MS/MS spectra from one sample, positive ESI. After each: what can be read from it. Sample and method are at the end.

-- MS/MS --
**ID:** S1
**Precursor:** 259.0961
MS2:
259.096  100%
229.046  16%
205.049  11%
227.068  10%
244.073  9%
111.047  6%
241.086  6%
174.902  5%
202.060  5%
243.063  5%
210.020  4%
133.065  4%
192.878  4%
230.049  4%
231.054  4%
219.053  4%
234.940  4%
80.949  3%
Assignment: Tentative composition C15H15O4+. It comes off at 641 s.

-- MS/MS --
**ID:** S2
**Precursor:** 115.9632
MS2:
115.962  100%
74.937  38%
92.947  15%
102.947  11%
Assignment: Likely inorganic or metal-containing ion. A better scan would help confirm this. It comes off at 645 s.

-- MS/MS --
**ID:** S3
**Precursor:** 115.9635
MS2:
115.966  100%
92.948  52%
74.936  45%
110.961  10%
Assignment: Likely inorganic or metal-containing ion. It comes off at 653 s.

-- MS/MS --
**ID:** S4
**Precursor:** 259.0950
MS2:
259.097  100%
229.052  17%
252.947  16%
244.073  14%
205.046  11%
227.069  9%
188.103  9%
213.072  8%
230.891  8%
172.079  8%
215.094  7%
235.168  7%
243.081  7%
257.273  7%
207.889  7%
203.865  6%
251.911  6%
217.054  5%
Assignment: Ion formula C15H15O4+; adduct and structure open. A better scan would help confirm this. It comes off at 642 s.

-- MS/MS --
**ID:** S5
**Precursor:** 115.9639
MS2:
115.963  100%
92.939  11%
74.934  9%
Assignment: Likely inorganic or metal-containing ion. It comes off at 646 s.

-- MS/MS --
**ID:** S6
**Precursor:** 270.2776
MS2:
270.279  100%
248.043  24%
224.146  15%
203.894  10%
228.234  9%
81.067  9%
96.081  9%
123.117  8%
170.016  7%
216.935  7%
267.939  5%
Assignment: Tentative composition C17H36NO+. A better scan would help confirm this. It comes off at 647 s.

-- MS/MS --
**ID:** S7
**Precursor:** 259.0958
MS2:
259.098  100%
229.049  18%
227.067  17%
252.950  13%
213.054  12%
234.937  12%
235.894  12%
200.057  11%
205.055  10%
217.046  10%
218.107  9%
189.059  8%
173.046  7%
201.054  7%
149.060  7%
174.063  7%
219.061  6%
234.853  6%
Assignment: C15H15O4+; most likely C15H14O4 as [M+H]+. No structure assigned. It comes off at 641 s.

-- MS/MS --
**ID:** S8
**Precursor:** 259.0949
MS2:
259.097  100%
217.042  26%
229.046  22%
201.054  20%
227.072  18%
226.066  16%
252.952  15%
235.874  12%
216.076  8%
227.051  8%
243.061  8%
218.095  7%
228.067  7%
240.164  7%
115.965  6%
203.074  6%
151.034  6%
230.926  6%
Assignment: Ion formula C15H15O4+; adduct and structure open. A better scan would help confirm this. It comes off at 652 s.

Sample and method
Organism: Citrus sinensis
Mass spectrometer: maXis 4G
Preparation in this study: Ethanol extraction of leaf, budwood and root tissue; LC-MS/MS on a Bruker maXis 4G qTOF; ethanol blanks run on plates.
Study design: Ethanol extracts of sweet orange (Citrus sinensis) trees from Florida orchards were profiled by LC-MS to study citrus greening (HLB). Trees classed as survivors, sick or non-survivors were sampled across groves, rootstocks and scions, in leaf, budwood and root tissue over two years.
Sample: health: Survivor; disease rating: 2; genotype: rootstock Swingle; strain: Hamlin scion; material: Leaf; extract: ethanol; setting: orchard grove
Title: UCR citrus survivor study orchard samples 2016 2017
